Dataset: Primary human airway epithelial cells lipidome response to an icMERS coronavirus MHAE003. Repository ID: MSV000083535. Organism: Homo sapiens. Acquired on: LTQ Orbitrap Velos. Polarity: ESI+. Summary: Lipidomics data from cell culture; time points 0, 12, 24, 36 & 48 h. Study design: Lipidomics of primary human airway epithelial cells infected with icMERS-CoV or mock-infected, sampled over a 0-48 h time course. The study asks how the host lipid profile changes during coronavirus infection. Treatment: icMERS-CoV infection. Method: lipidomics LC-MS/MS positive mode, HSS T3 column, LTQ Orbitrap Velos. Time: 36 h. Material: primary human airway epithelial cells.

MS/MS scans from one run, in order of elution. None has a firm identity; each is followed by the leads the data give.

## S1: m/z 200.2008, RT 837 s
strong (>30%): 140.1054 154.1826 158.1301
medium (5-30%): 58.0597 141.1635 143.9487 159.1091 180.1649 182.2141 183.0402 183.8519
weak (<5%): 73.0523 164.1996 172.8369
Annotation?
Best ion formula, uncertain: C12H26NO+. Much of the strong signal is not assigned to this ion.

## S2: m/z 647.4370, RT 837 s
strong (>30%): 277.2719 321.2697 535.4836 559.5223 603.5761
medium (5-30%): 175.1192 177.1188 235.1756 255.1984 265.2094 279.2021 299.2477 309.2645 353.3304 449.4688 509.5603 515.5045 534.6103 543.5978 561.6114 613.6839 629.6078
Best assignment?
Composition C34H63O11+; not identified further. A better scan would help confirm this. Much of the strong signal is not assigned to this ion.

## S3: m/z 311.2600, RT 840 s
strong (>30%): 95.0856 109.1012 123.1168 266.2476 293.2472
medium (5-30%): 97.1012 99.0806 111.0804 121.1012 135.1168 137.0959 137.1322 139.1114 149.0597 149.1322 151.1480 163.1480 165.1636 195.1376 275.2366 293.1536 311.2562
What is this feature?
Best ion formula, uncertain: C19H35O3+. (p = 0.74).
Annotated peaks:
  311.2562: precursor
  293.2472: C19H33O2+ loss of H2O
  275.2366: C19H31O+ loss of 2 H2O
  195.1376: C12H19O2+
  165.1636: C12H21+
  163.1480: C12H19+
  151.1480: C11H19+
  149.1322: C11H17+
  139.1114: C9H15O+
  137.1322: C10H17+
  137.0959: C9H13O+
  135.1168: C10H15+
  123.1168: C9H15+
  121.1012: C9H13+
  111.0804: C7H11O+
  109.1012: C8H13+
  99.0806: C6H11O+
  97.1012: C7H13+
  95.0856: C7H11+

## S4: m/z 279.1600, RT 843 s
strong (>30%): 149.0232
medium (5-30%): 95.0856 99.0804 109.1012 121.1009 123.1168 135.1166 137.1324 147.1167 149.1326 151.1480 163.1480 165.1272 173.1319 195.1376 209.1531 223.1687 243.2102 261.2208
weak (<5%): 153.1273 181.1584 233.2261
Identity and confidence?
Best ion formula, uncertain: C16H23O4+. A better scan would help confirm this. (p = 0.73).
Annotated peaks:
  223.1687: C14H23O2+ loss of C2O2
  209.1531: C13H21O2+ loss of C3H2O2
  195.1376: C12H19O2+ loss of C4H4O2
  173.1319: C13H17+
  165.1272: C11H17O+
  163.1480: C12H19+
  153.1273: C10H17O+
  151.1480: C11H19+
  149.1326: C11H17+
  149.0232: C8H5O3+
  147.1167: C11H15+
  137.1324: C10H17+
  135.1166: C10H15+
  123.1168: C9H15+
  121.1009: C9H13+
  109.1012: C8H13+
  99.0804: C6H11O+
  95.0856: C7H11+

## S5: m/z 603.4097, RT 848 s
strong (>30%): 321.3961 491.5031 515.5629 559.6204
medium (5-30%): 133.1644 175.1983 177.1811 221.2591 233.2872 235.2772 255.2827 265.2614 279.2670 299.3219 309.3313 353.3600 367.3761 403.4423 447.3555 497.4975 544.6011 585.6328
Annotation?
Best ion formula, uncertain: C32H59O10+. A better scan would help confirm this. Much of the strong signal is not assigned to this ion.

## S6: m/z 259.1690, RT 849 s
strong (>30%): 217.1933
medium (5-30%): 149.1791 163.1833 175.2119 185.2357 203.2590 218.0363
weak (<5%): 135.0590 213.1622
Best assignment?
Composition C17H23O2+; not identified further. A better scan would help confirm this. Much of the strong signal is not assigned to this ion.

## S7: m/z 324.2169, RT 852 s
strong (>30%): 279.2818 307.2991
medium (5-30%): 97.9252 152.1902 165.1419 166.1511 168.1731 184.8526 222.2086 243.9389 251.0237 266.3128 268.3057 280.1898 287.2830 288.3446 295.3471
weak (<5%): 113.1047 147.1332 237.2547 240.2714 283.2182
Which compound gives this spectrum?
Best ion formula, uncertain: C18H30NO4+. A better scan would help confirm this.

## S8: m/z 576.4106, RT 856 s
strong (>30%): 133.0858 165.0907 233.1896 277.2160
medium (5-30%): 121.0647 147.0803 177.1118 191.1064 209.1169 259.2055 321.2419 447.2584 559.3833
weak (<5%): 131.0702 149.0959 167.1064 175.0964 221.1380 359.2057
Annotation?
[M+NH4]+ of C30H54O9; best candidate, uncertain: Anapoe-X-114, CC(C)(C)CC(C)(C)c1ccc(OCCOCCOCCOCCOCCOCCOCCOCCO)cc1. Class: Benzene and substituted derivatives. (p = 0.61).
Annotated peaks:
  559.3833: C30H55O9+ loss of NH3
  447.2584: C22H39O9+
  277.2160: C18H29O2+
  259.2055: C18H27O+
  233.1896: C16H25O+
  221.1380: C10H21O5+
  209.1169: C12H17O3+
  191.1064: C12H15O2+
  177.1118: C8H17O4+
  165.0907: C10H13O2+
  147.0803: C10H11O+
  133.0858: C6H13O3+
  131.0702: C6H11O3+
  121.0647: C8H9O+
Structure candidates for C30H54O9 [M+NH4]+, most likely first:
  0.61 Anapoe-X-114, CC(C)(C)CC(C)(C)c1ccc(OCCOCCOCCOCCOCCOCCOCCOCCO)cc1
  0.39 something else

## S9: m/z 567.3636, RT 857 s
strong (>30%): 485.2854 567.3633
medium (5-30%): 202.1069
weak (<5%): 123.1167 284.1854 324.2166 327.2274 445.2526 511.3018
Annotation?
C30H51N2O8+; most likely C30H50N2O8 as [M+H]+. No structure assigned. (p = 0.74).
Annotated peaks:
  567.3633: precursor
  511.3018: C26H43N2O8+ loss of C4H8
  485.2854: C24H41N2O8+ loss of C6H10
  284.1854: C15H26NO4+
  202.1069: C9H16NO4+
  123.1167: C9H15+

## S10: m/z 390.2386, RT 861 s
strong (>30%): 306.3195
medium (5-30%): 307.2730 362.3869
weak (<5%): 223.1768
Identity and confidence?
Best ion formula, uncertain: C21H32N3O4+. Another ion of the same compound would help confirm this. Much of the strong signal is not assigned to this ion.

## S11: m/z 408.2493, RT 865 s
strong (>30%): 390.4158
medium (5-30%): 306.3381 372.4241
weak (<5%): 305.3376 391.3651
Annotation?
Best ion formula, uncertain: C21H34N3O5+. A better scan would help confirm this. Much of the strong signal is not assigned to this ion.

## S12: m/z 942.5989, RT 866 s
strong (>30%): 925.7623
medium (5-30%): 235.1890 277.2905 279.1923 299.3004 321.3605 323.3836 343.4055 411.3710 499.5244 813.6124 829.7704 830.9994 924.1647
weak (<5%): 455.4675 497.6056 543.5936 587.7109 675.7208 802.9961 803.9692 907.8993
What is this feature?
Composition C46H88NO18+; not identified further. A better scan would help confirm this. Much of the strong signal is not assigned to this ion.

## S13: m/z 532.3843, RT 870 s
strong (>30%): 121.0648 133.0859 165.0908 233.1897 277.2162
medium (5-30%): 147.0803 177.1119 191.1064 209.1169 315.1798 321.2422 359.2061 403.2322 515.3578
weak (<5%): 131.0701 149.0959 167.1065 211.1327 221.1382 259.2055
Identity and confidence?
Likely CC(C)(C)CC(C)(C)c1ccc(OCCOCCOCCOCCOCCOCCOCCO)cc1 (C28H50O8, [M+NH4]+). Class: Benzene and substituted derivatives. (p = 0.74).
Annotated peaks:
  515.3578: C28H51O8+ loss of NH3
  403.2322: C20H35O8+ (piece *c1ccc(OCCOCCOCCOCCOCCOCCOCCO)cc1)
  359.2061: C18H31O7+
  315.1798: C16H27O6+
  277.2162: C18H29O2+ (piece *CCOCCOc1ccc(C(C)(C)CC(C)(C)C)cc1)
  259.2055: C18H27O+
  233.1897: C16H25O+ (piece *CCOc1ccc(C(C)(C)CC(C)(C)C)cc1)
  209.1169: C12H17O3+
  191.1064: C12H15O2+
  165.0908: C10H13O2+
  147.0803: C10H11O+
  121.0648: C8H9O+
Structure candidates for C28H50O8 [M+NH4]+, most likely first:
  0.74 CC(C)(C)CC(C)(C)c1ccc(OCCOCCOCCOCCOCCOCCOCCO)cc1
  0.26 something else

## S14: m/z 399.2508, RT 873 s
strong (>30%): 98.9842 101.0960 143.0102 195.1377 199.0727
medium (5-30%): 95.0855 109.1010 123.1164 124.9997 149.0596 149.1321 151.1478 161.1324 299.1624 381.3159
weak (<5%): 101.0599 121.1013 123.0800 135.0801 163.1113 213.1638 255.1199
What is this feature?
Likely Tri(butoxyethyl)phosphate, CCCCOCCOP(=O)(OCCOCCCC)OCCOCCCC (C18H39O7P, [M+H]+). (p = 0.79).
Annotated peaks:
  299.1624: C12H28O6P+ (piece *OP(=O)(OCCOCCCC)OCCOCCCC)
  199.0727: C6H16O5P+
  195.1377: C12H19O2+
  163.1113: C11H15O+
  161.1324: C12H17+
  151.1478: C11H19+
  149.1321: C11H17+
  149.0596: C9H9O2+
  143.0102: C2H8O5P+
  135.0801: C9H11O+
  124.9997: C2H6O4P+
  123.1164: C9H15+
  123.0800: C8H11O+
  121.1013: C9H13+
  109.1010: C8H13+
  101.0960: C6H13O+ (piece *CCOCCCC)
  101.0599: C5H9O2+
  98.9842: H4O4P+
  95.0855: C7H11+
Structure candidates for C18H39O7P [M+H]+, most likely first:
  0.79 Tri(butoxyethyl)phosphate, CCCCOCCOP(=O)(OCCOCCCC)OCCOCCCC
  0.03 tris[1-(2-methylpropoxy)ethyl] phosphate, CC(C)COC(C)OP(=O)(OC(C)OCC(C)C)OC(C)OCC(C)C
  0.18 something else

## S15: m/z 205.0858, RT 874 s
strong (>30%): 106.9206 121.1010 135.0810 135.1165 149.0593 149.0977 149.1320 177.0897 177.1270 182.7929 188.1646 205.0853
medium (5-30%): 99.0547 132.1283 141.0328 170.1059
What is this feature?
Composition C12H13O3+; not identified further. A better scan would help confirm this.

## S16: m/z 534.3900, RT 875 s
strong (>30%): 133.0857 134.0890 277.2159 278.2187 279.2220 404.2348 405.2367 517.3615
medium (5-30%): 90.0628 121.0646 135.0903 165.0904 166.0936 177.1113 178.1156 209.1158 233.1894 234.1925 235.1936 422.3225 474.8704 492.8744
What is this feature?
Best ion formula, uncertain: C28H54NO8+. What was isolated is the M+2 isotope of that ion. (p = 0.50)

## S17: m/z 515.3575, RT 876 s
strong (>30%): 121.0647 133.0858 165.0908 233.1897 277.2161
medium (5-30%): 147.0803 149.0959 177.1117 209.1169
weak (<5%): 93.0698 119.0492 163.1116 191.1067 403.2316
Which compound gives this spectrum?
[M+H]+ of C28H50O8; best candidate, uncertain: CC(C)(C)CC(C)(C)c1ccc(OCCOCCOCCOCCOCCOCCOCCO)cc1. Class: Benzene and substituted derivatives. (p = 0.67).
Annotated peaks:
  277.2161: C18H29O2+
  233.1897: C16H25O+
  209.1169: C12H17O3+
  191.1067: C12H15O2+
  165.0908: C10H13O2+
  163.1116: C11H15O+
  149.0959: C10H13O+
  147.0803: C10H11O+
  121.0647: C8H9O+
Structure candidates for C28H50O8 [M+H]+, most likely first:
  0.67 CC(C)(C)CC(C)(C)c1ccc(OCCOCCOCCOCCOCCOCCOCCO)cc1
  0.03 CCCCCCCCc1ccc(OCCOCCOCCOCCOCCOCCOCCO)cc1
  0.30 something else

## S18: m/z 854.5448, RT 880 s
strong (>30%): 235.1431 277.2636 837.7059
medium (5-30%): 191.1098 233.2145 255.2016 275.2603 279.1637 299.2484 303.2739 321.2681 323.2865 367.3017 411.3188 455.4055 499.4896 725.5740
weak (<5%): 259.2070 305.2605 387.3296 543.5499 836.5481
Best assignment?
Composition C42H80NO16+; not identified further. A better scan would help confirm this. Much of the strong signal is not assigned to this ion.

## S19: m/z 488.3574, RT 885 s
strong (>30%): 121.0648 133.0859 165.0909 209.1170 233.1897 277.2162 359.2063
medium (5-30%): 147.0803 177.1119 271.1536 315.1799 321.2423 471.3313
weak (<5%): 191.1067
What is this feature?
Likely CC(C)(C)CC(C)(C)c1ccc(OCCOCCOCCOCCOCCOCCO)cc1 (C26H46O7, [M+NH4]+). Class: Benzene and substituted derivatives. (p = 0.73).
Annotated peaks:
  471.3313: C26H47O7+ loss of NH3
  359.2063: C18H31O7+ (piece *c1ccc(OCCOCCOCCOCCOCCOCCO)cc1)
  315.1799: C16H27O6+
  271.1536: C14H23O5+
  233.1897: C16H25O+ (piece *CCOc1ccc(C(C)(C)CC(C)(C)C)cc1)
  209.1170: C12H17O3+
  165.0909: C10H13O2+
  147.0803: C10H11O+
  121.0648: C8H9O+
Structure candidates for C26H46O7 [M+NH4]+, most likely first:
  0.73 CC(C)(C)CC(C)(C)c1ccc(OCCOCCOCCOCCOCCOCCO)cc1
  0.27 something else

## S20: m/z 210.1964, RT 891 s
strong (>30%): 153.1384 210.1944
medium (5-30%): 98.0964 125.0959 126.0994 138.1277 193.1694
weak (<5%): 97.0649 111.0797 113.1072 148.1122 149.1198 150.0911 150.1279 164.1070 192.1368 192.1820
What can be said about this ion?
Tentative formulas, best first: C12H24N3+ 0.84. Top candidate: [M+H]+ of C12H23N3. If C12H24N3+: assigned ions: 193.1694 C12H21N2+, 153.1384 C9H17N2+, 138.1277 C9H16N+, 113.1072 C6H13N2+, 98.0964 C6H12N+. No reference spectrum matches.

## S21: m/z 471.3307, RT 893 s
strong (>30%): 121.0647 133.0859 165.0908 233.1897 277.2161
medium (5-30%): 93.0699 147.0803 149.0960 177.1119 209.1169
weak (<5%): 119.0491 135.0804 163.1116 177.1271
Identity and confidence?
[M+H]+ of C26H46O7; best candidate, uncertain: CC(C)(C)CC(C)(C)c1ccc(OCCOCCOCCOCCOCCOCCO)cc1. Class: Benzene and substituted derivatives. (p = 0.67).
Annotated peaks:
  277.2161: C18H29O2+
  233.1897: C16H25O+
  209.1169: C12H17O3+
  177.1271: C12H17O+
  165.0908: C10H13O2+
  149.0960: C10H13O+
  147.0803: C10H11O+
  121.0647: C8H9O+
  119.0491: C8H7O+
  93.0699: C7H9+
Structure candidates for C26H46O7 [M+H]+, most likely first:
  0.67 CC(C)(C)CC(C)(C)c1ccc(OCCOCCOCCOCCOCCOCCO)cc1
  0.33 something else

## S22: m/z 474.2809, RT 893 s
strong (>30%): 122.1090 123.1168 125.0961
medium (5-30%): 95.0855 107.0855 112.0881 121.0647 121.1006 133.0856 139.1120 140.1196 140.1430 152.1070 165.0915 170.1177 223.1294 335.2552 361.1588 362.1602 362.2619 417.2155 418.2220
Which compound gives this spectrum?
Low-mass fragments fit 140.1430 C9H18N+, 123.1168 C9H15+, 121.1006 C9H13+, 107.0855 C8H11+, 95.0855 C7H11+. Tentative formulas, best first: C27H40NO6+ 0.08. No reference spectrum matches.
